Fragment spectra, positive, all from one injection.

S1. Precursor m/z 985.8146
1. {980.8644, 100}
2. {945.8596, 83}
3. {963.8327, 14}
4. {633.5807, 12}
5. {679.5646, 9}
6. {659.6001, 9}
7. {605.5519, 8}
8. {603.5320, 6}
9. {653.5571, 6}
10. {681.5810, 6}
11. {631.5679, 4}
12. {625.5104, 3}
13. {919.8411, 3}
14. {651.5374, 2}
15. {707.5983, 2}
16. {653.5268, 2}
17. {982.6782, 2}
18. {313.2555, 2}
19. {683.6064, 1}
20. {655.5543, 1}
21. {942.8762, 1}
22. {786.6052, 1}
The ion is C63H110NaO6+. Another ion of the same compound would help confirm this. Some main peaks are unassigned, so the spectrum may be mixed. Retention 10.8 min.

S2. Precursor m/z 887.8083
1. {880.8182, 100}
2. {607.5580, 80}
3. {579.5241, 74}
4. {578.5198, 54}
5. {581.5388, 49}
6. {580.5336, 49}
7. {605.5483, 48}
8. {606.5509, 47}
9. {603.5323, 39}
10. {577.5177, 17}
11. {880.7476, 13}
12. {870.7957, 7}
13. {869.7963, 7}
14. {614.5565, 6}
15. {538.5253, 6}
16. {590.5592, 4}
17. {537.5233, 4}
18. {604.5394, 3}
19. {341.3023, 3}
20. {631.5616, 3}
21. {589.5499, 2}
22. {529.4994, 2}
Tentative composition C57H107O6+. A better scan would help confirm this. Retention 10.8 min.

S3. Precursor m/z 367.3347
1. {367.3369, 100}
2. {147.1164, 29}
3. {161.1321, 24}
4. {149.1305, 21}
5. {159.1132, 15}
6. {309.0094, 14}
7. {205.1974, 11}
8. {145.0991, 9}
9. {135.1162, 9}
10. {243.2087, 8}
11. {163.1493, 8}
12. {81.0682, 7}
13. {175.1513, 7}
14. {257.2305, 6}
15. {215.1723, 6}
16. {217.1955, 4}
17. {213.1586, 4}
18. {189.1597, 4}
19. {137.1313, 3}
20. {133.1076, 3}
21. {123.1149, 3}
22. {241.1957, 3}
The ion is C27H43+. Retention 10.9 min.

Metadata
Species: Rattus norvegicus
Preparation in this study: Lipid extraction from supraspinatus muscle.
Setting: left shoulder
Time: 60 days after surgery
Health: rotator cuff tear
Material: supraspinatus muscle
Project: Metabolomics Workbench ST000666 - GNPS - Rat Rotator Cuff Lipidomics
Tags: Metabolomics Workbench, ST000666, MS analysis
MassIVE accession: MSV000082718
